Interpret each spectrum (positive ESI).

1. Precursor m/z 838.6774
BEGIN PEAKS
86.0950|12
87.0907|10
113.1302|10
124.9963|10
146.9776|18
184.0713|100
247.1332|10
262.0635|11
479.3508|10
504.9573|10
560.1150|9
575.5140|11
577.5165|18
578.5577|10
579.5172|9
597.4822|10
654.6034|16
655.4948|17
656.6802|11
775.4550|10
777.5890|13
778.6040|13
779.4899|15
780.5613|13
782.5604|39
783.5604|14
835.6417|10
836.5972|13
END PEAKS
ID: No confident formula. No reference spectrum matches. RT = 9.0 min

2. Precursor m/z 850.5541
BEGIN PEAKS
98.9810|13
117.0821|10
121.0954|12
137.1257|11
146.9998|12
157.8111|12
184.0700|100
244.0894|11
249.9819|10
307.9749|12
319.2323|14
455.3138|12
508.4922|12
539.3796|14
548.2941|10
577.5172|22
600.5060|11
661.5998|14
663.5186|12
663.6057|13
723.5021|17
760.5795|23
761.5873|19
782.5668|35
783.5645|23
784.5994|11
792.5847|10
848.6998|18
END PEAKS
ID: Best ion formula, uncertain: C45H82NNaO10P+. Another ion of the same compound would help confirm this. RT = 9.4 min.
Annotated peaks: 663.6057 C44H80NaO2+

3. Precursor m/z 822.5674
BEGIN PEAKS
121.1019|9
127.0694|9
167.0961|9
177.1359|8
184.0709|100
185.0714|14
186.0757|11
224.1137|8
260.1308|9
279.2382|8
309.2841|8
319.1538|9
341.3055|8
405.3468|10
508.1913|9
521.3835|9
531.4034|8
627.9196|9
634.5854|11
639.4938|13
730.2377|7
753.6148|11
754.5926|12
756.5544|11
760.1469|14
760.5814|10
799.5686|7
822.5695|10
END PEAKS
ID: Best ion formula, uncertain: C46H81NO9P+. RT = 9.5 min.
Annotated peaks: 121.1019 C9H13+; 224.1137 C8H18NO6+; 319.1538 C18H23O5+; 341.3055 C21H41O3+; 521.3835 C31H53O6+; 531.4034 C33H55O5+; 634.5854 C44H76NO+; 756.5544 C42H79NO8P+; 822.5695 C46H81NO9P+ precursor

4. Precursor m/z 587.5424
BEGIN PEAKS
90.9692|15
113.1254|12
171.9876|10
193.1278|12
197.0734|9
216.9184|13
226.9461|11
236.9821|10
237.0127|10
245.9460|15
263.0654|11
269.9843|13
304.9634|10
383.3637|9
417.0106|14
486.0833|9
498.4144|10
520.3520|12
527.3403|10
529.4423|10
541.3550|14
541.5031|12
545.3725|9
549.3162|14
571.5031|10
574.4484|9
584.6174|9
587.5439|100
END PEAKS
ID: Ion formula C36H72N2NaO2+; adduct and structure open. Another ion of the same compound would help confirm this. Much of the strong signal is not assigned to this ion. RT = 11.5 min

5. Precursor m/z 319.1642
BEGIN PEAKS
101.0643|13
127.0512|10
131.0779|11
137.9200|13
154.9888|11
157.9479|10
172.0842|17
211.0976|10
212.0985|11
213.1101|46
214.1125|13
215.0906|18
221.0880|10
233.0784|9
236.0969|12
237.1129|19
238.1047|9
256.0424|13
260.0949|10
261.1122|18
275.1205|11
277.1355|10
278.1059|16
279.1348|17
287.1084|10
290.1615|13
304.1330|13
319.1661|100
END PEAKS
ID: Best ion formula, uncertain: C20H24NaO2+. Another ion of the same compound would help confirm this. Much of the strong signal is not assigned to this ion. RT = 12.5 min

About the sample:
Organism listed for the study: Homo sapiens
Instrument: maXis
Preparation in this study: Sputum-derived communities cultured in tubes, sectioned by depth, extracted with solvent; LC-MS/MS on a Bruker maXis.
Material: sputum culture section
Treatment: untreated
Project: 3D WinCF Tubes
Keywords: cystic fibrosis
